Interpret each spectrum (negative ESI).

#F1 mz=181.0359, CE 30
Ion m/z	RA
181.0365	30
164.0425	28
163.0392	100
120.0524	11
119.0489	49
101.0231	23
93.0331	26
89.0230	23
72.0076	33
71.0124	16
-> The ion is C6H5N4O3-. A better scan would help confirm this. The spectrum may be mixed. Retention 123 s.

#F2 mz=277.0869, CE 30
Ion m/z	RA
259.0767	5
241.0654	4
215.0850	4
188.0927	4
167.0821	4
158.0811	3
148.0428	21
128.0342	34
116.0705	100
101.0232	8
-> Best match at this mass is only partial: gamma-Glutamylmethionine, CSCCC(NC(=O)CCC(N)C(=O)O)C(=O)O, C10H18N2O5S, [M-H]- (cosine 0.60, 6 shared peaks). Tentative formulas, best first: C10H17N2O5S-, score 0.44. Neutral losses: C5H7NO3 to 148.0428. Fragments with one fitting formula: 116.0705 C5H10NO2-. Retention 124 s.

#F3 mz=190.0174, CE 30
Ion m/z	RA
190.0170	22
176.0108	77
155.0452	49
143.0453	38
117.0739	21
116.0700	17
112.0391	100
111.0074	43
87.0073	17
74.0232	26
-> Fragments with one fitting formula: 87.0073 C3H3O3-, 74.0232 C2H4NO2-. Retention 125 s.

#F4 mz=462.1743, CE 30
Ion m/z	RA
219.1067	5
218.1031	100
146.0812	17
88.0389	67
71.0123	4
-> Tentative formulas, best first: C23H28NO9-, score 0.45. Fragments with one fitting formula: 88.0389 C3H6NO2-. Retention 125 s.

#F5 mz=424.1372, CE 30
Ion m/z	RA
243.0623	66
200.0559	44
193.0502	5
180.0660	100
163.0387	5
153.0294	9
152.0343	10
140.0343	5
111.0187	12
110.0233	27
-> Tentative formulas, best first: C16H27NO10P-, score 0.56; C15H26N3O9S-, score 0.14. If right, neutral C16H28NO10P, [M-H]-. Assuming C16H27NO10P-: fragment formulas: 200.0559 C8H10NO5-, 193.0502 C10H9O4-, 180.0660 C9H10NO3-, 163.0387 C9H7O3-, 153.0294 C4H10O4P-, 152.0343 C7H6NO3-, 140.0343 C6H6NO3-, 111.0187 C2H8O3P-, 110.0233 C5H4NO2-. Retention 126 s.

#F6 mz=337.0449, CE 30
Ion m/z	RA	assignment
337.0437	15	precursor
294.0421	2
225.0170	3
164.9955	5	C4H6O5P-
152.9947	16	C3H6O5P-
135.0303	7
111.0186	100
110.9840	64	CH4O4P-
110.0348	5
78.9575	8	O3P-
-> Tentatively COP(=O)(O)OCC1OC(n2ccc(=O)[nH]c2=O)C(O)C1O (C10H15N2O9P, [M-H]-). Class: Pyrimidine nucleotides. Confidence 0.67. Retention 126 s.
Candidates for C10H15N2O9P [M-H]-, with the chance of each: COP(=O)(O)OCC1OC(n2ccc(=O)[nH]c2=O)C(O)C1O: 67% | other: 33%

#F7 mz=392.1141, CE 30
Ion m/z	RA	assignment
294.3508	6
281.2794	5
243.0631	72
218.1026	9	C9H16NO5-
200.0558	54
165.0394	25	C5H9O6-
148.0427	100
111.0180	8
110.0232	31
88.0386	8	C3H6NO2-
-> The ion is C13H21F3NO9-. Another ion of the same compound would help confirm this. Confidence 0.96. Retention 127 s.

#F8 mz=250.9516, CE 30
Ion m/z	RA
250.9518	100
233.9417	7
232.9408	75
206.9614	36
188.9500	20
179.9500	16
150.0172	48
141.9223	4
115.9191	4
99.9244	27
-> Reads as inorganic or metal-containing ion. Confidence 0.80. Retention 127 s.

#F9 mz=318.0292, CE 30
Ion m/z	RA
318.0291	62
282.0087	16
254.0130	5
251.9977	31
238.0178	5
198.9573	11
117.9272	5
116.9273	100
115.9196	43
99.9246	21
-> Reads as inorganic or metal-containing ion. Confidence 0.80. Retention 127 s.

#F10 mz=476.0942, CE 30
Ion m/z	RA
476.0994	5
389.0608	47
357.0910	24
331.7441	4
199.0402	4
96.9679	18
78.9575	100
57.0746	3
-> Reads as inorganic or metal-containing ion. Confidence 0.80. Retention 127 s.

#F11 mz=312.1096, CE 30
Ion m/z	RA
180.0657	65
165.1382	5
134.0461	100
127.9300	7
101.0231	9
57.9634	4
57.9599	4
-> Tentative formulas, best first: C14H18NO7-, score 0.62. If right, neutral C14H19NO7, [M-H]-. Assuming C14H18NO7-: peaks explained: 180.0657 C9H10NO3-, 134.0461 C4H8NO4-, 101.0231 C4H5O3-. Neutral losses: C5H8O4 to 180.0657. Retention 128 s.

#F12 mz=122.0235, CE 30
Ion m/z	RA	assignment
122.0235	100	precursor
95.0123	7	C5H3O2- (loss of HCN)
94.9795	1
94.0284	44	C5H4NO- (loss of CO)
66.0332	3	C4H4N- (loss of C2O2)
-> C6H4NO2-; most likely C6H5NO2 as [M-H]-. No structure assigned. Confidence 0.89. Retention 128 s.

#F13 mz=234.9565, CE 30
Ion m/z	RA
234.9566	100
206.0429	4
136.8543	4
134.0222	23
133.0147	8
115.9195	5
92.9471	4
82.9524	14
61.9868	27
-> Reads as inorganic or metal-containing ion. Confidence 0.65. Retention 129 s.

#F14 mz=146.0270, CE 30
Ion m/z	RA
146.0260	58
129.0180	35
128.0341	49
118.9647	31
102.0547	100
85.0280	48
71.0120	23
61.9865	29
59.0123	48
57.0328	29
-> Fragments with one fitting formula: 71.0120 C3H3O2-, 59.0123 C2H3O2-, 57.0328 C3H5O-. Retention 129 s.

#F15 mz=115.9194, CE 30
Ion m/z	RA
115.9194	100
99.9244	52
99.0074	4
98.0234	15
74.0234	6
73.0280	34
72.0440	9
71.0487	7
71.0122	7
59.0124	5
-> No confident match or formula. The spectrum may be mixed. Retention 129 s.

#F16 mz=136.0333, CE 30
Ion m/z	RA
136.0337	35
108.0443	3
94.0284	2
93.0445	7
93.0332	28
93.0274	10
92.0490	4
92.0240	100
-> The ion is C5H3N4O-. What was isolated is the M+1 isotope of that ion. Confidence 0.98. Retention 129 s.

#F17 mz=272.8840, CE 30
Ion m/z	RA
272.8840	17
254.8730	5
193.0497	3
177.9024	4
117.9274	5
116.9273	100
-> Reads as inorganic or metal-containing ion. Confidence 0.80. Retention 130 s.

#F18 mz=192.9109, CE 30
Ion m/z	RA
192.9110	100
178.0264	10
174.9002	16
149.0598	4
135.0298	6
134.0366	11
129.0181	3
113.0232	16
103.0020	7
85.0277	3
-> Neutral losses: H2O to 174.9002. The spectrum may be mixed. Retention 130 s.

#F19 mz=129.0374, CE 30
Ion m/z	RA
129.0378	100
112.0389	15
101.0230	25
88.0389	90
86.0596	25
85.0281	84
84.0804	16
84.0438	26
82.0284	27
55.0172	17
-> C5H6NO3-; most likely C5H7NO3 as [M-H]-. No structure assigned. What was isolated is the M+1 isotope of that ion. Confidence 0.80. The spectrum may be mixed. Retention 130 s.

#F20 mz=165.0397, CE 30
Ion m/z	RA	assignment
165.0400	100	precursor
147.0440	5
147.0289	16	C5H7O5- (loss of H2O)
129.0182	15	C5H5O4- (loss of 2 H2O)
121.0282	6
96.9681	3
89.0229	3	C3H5O3- (loss of C2H4O3)
85.0279	3	C4H5O2- (loss of CH4O4)
75.0073	51	C2H3O3- (loss of C3H6O3)
59.0123	4	C2H3O2-
-> Tentatively Xylonic acid, O=C(O)C(O)C(O)C(O)CO or a related isomer (C5H10O6, [M-H]-). Class: Organooxygen compounds. Confidence 0.51. Retention 131 s.
Candidates for C5H10O6 [M-H]-, with the chance of each: Xylonic acid, O=C(O)C(O)C(O)C(O)CO: 46% | other: 54%

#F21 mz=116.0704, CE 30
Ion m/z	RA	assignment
116.0705	100	precursor
99.9245	30
99.0076	4
98.0235	8
74.0234	4	C2H4NO2- (loss of C3H6)
73.0281	29	C3H5O2- (loss of C2H5N)
72.0441	6	C3H6NO- (loss of C2H4O)
71.0490	5	C4H7O- (loss of CH3NO)
71.0122	2	C3H3O2- (loss of C2H7N)
59.0125	3	C2H3O2- (loss of C3H7N)
-> C5H10NO2-; most likely C5H11NO2 as [M-H]-. No structure assigned. Confidence 0.75. Retention 131 s.
Candidates for C5H11NO2 [M-H]-, with the chance of each: 3-amino-2-methylbutanoic acid, CC(N)C(C)C(=O)O: 9% | 2-methyl-3-(methylamino)propanoic acid, CNCC(C)C(=O)O: 3% | other: 88%

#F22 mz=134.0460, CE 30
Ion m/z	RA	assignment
134.0460	55	precursor
115.0025	7
107.0345	4	C4H3N4- (loss of HCN)
99.9240	3
92.0240	100	C4H2N3- (loss of CH2N2)
-> The ion is C5H4N5-. A better scan would help confirm this. Confidence 0.94. Retention 132 s.

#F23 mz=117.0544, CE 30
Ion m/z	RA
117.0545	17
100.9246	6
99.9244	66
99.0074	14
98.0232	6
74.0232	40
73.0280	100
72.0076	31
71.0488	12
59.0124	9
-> Best ion formula, uncertain: C5H9O3-. The spectrum may be mixed. Retention 132 s.

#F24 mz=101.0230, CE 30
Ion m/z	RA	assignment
101.0231	76	precursor
83.0124	3
73.0281	44	C3H5O2- (loss of CO)
72.9917	5	C2HO3- (loss of C2H4)
71.0125	24	C3H3O2- (loss of CH2O)
59.0124	28	C2H3O2- (loss of C2H2O)
57.0331	100	C3H5O- (loss of CO2)
55.0174	2
-> The ion is C4H5O3-. A better scan would help confirm this. Confidence 0.97. Retention 133 s.

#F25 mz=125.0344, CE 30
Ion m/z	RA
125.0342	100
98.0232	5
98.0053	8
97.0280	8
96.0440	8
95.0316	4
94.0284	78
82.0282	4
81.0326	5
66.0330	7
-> C5H5N2O2-; most likely C5H6N2O2 as [M-H]-. No structure assigned. Retention 133 s.

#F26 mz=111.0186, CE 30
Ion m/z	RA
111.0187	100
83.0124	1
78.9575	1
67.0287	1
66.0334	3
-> C4H3N2O2-; most likely C4H4N2O2 as [M-H]-. No structure assigned. Retention 134 s.

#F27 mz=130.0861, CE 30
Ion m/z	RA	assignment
130.0862	100	precursor
113.0230	1
112.0389	1
102.9875	3
101.0230	1
88.0390	5	C3H6NO2- (loss of C3H6)
87.0435	2	C4H7O2- (loss of C2H5N)
86.0599	2	C4H8NO- (loss of C2H4O)
85.0278	1	C4H5O2- (loss of C2H7N)
73.0277	2	C3H5O2- (loss of C3H7N)
-> C6H12NO2-; most likely C6H13NO2 as [M-H]-. No structure assigned. Confidence 0.85. Retention 134 s.

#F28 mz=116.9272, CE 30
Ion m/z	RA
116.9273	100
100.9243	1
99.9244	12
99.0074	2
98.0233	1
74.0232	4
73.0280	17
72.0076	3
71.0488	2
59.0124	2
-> Not annotated. Retention 135 s.

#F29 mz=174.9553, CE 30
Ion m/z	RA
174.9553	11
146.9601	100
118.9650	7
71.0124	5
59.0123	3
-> Reads as inorganic or metal-containing ion. Confidence 0.80. Retention 135 s.

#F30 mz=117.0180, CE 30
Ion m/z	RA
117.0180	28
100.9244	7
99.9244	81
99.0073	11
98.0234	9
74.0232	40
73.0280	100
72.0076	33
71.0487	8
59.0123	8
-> Neutral losses: CO2 to 73.0280. Fragments with one fitting formula: 73.0280 C3H5O2-, 72.0076 C2H2NO2-, 59.0123 C2H3O2-. The spectrum may be mixed. Retention 136 s.

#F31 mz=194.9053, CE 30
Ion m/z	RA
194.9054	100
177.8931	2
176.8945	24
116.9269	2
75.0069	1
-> Reads as inorganic or metal-containing ion. Confidence 0.80. Retention 136 s.

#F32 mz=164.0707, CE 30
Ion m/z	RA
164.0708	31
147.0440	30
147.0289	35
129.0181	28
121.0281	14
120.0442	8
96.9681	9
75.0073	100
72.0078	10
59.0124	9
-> The ion is C9H10NO2-. Much of the strong signal is not assigned to this ion. Retention 137 s.

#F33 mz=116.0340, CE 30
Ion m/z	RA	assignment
116.0342	22	precursor
99.9245	100
99.0075	11	C4H3O3- (loss of NH3)
98.0233	26	C4H4NO2- (loss of H2O)
88.0388	3
74.0234	11	C2H4NO2- (loss of C2H2O)
73.0281	87	C3H5O2- (loss of HNCO)
72.0441	19	C3H6NO- (loss of CO2)
71.0489	12
59.0124	10	C2H3O2- (loss of C2H3NO)
-> C4H6NO3-; most likely C4H7NO3 as [M-H]-. No structure assigned. Confidence 0.96. The spectrum may be mixed. Retention 137 s.
Candidates for C4H7NO3 [M-H]-, with the chance of each: Succinamic acid, NC(=O)CCC(=O)O: 30% | 3-amino-2-methyl-3-oxopropanoic acid, CC(C(N)=O)C(=O)O: 5% | other: 65%

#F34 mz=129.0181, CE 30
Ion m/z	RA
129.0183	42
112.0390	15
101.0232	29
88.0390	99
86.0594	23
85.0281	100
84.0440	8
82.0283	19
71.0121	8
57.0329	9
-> The ion is C5H5O4-. A better scan would help confirm this. The spectrum may be mixed. Retention 138 s.

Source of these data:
Sample origin: Mus musculus
Mass spectrometer: Thermo Q Exactive Orbitrap
Strain: C57BL/6
Time: day 21 after surgery
Method: negative mode
Treatment: sham surgery
Material: kidney
Project: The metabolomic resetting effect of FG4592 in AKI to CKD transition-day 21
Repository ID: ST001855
